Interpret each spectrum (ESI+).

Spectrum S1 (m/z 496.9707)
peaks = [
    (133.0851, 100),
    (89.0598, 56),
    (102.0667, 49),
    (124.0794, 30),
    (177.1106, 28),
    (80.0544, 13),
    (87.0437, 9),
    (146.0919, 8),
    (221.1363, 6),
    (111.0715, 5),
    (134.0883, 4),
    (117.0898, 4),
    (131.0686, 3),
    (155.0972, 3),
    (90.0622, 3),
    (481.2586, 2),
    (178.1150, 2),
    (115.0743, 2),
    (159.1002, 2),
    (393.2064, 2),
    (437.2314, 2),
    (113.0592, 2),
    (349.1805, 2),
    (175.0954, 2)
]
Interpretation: Fragments with one fitting formula: 146.0919 C5H12N3O2+, 89.0598 C4H9O2+, 87.0437 C4H7O2+. RT = 4.3 min

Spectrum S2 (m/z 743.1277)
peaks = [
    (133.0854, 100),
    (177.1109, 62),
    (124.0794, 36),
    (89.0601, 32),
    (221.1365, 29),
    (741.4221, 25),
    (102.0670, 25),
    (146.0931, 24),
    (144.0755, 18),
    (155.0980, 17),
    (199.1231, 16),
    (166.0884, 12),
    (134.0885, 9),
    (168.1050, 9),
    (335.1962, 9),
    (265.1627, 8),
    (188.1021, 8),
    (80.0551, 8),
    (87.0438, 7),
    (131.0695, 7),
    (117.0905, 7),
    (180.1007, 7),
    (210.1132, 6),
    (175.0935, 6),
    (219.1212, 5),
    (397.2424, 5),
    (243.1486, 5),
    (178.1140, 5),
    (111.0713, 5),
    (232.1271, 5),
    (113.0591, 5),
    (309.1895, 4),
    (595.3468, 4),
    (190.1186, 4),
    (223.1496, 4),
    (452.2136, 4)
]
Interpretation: Fragments with one fitting formula: 144.0755 C5H10N3O2+, 133.0854 C6H13O3+, 117.0905 C6H13O2+, 89.0601 C4H9O2+, 87.0438 C4H7O2+. RT = 4.7 min

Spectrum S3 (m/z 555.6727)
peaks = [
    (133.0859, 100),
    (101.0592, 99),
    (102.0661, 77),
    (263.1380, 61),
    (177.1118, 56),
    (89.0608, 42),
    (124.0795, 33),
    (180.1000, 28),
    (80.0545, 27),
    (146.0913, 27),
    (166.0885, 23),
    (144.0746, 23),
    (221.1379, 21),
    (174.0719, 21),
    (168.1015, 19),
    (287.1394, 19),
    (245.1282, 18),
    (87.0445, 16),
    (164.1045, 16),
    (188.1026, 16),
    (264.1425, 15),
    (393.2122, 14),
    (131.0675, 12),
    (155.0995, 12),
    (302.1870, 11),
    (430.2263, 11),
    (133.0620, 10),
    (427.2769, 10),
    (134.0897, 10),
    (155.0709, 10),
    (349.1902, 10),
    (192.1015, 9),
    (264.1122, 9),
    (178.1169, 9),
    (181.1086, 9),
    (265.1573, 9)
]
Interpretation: Fragments with one fitting formula: 146.0913 C5H12N3O2+, 133.0859 C6H13O3+, 101.0592 C5H9O2+, 87.0445 C4H7O2+. RT = 4.8 min

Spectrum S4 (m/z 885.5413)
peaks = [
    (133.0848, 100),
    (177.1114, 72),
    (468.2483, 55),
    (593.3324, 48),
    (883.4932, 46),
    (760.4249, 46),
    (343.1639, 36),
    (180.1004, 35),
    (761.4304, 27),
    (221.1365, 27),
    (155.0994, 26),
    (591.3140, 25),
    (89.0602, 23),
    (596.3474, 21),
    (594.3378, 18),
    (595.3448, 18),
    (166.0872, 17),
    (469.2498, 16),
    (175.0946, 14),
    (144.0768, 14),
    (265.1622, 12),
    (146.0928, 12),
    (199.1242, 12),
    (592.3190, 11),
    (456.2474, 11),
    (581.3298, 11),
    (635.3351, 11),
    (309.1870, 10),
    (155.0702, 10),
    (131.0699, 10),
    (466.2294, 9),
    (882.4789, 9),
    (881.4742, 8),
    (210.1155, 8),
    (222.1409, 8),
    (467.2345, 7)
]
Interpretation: Fragments with one fitting formula: 155.0702 C8H11O3+, 131.0699 C6H11O3+. RT = 4.7 min

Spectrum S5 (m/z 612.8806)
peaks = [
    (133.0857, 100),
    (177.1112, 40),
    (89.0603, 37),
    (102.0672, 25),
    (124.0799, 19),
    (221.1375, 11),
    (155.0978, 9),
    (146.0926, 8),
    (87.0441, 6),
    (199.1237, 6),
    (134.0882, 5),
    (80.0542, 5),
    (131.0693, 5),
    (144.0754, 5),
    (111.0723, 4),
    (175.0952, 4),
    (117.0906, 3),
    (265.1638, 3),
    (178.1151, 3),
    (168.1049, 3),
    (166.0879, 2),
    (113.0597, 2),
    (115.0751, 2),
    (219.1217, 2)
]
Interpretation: Fragments with one fitting formula: 133.0857 C6H13O3+, 87.0441 C4H7O2+. RT = 4.1 min

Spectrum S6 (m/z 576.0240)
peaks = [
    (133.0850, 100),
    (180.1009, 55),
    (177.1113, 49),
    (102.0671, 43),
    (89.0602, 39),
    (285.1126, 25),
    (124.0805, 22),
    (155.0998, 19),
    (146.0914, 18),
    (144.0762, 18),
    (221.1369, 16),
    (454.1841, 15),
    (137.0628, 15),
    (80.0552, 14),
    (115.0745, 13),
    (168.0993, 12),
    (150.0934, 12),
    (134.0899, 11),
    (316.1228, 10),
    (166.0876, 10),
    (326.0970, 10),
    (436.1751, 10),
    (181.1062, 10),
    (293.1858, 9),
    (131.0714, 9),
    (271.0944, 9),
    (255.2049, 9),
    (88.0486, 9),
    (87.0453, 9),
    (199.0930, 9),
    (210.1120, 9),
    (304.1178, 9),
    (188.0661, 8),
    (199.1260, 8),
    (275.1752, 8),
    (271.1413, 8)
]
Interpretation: Fragments with one fitting formula: 146.0914 C5H12N3O2+, 144.0762 C5H10N3O2+. RT = 4.8 min

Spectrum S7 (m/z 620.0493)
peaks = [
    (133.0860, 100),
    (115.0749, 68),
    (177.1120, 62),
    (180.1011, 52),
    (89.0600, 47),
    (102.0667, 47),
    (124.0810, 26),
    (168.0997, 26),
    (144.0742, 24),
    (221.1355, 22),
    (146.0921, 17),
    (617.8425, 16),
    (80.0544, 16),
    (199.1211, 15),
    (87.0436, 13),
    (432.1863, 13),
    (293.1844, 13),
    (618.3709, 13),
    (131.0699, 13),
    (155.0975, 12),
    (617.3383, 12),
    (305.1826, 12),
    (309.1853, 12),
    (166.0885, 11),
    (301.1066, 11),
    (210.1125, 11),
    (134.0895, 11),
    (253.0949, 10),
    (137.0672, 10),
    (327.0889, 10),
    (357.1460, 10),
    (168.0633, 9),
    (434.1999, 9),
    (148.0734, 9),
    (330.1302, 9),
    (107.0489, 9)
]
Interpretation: Fragments with one fitting formula: 133.0860 C6H13O3+, 131.0699 C6H11O3+, 115.0749 C6H11O2+, 107.0489 C7H7O+, 89.0600 C4H9O2+, 87.0436 C4H7O2+. RT = 4.8 min

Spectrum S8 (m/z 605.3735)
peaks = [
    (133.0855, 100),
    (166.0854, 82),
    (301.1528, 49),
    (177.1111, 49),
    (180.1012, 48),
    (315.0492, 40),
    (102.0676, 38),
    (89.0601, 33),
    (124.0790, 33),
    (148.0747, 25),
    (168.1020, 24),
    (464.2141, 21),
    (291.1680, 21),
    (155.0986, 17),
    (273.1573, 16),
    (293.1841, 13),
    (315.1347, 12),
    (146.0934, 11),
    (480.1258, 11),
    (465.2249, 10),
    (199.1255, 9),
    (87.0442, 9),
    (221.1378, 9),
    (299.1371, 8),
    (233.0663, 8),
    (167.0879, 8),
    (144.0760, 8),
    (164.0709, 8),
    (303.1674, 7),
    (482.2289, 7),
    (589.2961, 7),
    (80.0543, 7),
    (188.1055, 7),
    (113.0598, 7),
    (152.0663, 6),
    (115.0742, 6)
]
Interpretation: Fragments with one fitting formula: 168.1020 C9H14NO2+, 144.0760 C5H10N3O2+, 133.0855 C6H13O3+, 113.0598 C6H9O2+, 89.0601 C4H9O2+, 87.0442 C4H7O2+. RT = 4.7 min

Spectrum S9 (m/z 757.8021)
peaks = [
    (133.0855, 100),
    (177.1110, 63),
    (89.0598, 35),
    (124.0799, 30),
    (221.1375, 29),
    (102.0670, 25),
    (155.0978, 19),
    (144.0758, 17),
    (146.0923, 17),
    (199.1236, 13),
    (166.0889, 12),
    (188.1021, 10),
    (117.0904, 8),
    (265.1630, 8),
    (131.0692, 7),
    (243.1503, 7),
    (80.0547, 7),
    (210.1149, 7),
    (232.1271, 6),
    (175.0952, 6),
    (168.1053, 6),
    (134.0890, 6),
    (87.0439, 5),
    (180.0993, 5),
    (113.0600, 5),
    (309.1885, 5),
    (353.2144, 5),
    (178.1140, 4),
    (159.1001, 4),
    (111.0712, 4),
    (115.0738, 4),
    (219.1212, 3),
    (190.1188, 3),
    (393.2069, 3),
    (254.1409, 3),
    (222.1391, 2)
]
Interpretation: Fragments with one fitting formula: 144.0758 C5H10N3O2+, 133.0855 C6H13O3+, 113.0600 C6H9O2+, 89.0598 C4H9O2+, 87.0439 C4H7O2+. RT = 4.7 min

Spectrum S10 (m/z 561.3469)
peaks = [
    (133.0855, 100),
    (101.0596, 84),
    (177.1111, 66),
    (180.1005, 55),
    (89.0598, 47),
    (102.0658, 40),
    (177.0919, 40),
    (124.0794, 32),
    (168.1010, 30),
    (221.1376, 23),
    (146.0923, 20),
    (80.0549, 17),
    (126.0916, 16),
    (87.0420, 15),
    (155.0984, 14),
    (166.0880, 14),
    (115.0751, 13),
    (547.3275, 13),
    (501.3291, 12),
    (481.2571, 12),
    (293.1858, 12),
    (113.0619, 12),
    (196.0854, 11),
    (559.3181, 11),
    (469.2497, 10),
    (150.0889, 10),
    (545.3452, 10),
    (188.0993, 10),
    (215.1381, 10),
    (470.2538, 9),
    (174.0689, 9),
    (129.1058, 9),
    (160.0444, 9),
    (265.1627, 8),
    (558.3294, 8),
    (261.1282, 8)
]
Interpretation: Fragments with one fitting formula: 133.0855 C6H13O3+, 126.0916 C7H12NO+, 115.0751 C6H11O2+, 101.0596 C5H9O2+, 89.0598 C4H9O2+. RT = 4.8 min

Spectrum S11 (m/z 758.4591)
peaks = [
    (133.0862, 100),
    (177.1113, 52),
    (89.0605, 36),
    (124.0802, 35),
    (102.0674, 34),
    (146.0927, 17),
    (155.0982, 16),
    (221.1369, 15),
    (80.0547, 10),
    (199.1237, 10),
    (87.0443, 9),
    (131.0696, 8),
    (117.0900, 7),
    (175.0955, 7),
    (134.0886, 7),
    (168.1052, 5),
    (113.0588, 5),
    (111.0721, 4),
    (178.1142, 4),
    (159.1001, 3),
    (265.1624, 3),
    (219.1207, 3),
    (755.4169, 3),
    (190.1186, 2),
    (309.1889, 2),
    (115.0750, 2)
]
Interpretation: Fragments with one fitting formula: 133.0862 C6H13O3+, 87.0443 C4H7O2+. RT = 4.3 min

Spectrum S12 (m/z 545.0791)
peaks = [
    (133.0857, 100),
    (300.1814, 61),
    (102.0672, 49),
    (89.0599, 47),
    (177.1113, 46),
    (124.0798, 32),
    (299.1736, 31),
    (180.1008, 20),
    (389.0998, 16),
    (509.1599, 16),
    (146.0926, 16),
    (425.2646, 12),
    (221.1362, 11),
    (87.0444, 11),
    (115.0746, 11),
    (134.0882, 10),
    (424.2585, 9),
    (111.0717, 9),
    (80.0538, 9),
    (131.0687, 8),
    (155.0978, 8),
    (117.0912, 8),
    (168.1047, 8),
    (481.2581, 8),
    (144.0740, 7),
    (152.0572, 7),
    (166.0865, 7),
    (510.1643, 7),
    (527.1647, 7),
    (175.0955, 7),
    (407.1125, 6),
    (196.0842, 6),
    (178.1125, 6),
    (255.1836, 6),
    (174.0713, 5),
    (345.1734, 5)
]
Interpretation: Fragments with one fitting formula: 133.0857 C6H13O3+, 117.0912 C6H13O2+, 89.0599 C4H9O2+, 87.0444 C4H7O2+. RT = 4.7 min

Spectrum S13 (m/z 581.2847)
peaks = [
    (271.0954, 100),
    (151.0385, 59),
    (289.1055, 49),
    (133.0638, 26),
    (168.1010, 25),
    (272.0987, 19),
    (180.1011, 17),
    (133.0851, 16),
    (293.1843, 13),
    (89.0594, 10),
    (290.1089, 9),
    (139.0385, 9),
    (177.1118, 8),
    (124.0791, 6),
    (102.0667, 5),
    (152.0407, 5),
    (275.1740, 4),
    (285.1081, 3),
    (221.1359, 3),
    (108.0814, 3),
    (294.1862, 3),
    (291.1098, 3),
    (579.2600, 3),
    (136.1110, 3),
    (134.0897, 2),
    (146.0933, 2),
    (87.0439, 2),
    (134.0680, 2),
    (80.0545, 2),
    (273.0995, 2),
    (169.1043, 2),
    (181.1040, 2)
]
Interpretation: Fragments with one fitting formula: 139.0385 C7H7O3+, 89.0594 C4H9O2+. Tentative formulas, best first: C32H41N2O8+ (score 0.24, explains 89%). RT = 4.8 min

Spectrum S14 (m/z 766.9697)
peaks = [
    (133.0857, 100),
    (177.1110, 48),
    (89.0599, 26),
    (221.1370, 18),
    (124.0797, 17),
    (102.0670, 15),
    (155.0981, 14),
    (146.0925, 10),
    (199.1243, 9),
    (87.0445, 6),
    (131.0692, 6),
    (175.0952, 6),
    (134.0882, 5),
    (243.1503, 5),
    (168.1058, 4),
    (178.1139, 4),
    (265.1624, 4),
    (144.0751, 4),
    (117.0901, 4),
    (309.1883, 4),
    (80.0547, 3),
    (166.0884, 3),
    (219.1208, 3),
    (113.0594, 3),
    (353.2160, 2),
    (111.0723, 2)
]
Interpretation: Fragments with one fitting formula: 133.0857 C6H13O3+, 89.0599 C4H9O2+, 87.0445 C4H7O2+. RT = 4.3 min

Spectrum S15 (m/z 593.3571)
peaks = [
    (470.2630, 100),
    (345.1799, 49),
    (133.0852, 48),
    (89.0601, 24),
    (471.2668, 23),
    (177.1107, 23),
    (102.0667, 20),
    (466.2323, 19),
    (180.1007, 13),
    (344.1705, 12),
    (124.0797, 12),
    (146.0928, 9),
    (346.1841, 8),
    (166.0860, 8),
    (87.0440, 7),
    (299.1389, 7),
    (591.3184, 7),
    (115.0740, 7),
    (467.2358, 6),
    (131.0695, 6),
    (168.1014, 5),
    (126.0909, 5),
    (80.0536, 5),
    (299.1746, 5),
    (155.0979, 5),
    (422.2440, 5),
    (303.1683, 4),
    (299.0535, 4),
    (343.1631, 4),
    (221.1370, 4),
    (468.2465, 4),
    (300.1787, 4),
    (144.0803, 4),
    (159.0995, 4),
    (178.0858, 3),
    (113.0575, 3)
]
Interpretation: Fragments with one fitting formula: 126.0909 C7H12NO+, 89.0601 C4H9O2+, 87.0440 C4H7O2+. RT = 4.7 min

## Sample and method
Species: Homo sapiens
Instrument: maXis (Bruker Daltonics maXis series)
Preparation in this study: Stool swab extraction in 96-well plates; C18 reversed-phase LC-MS/MS, positive mode, maXis QTOF.
Material: human stool
Dose: dilution factor 2
Study: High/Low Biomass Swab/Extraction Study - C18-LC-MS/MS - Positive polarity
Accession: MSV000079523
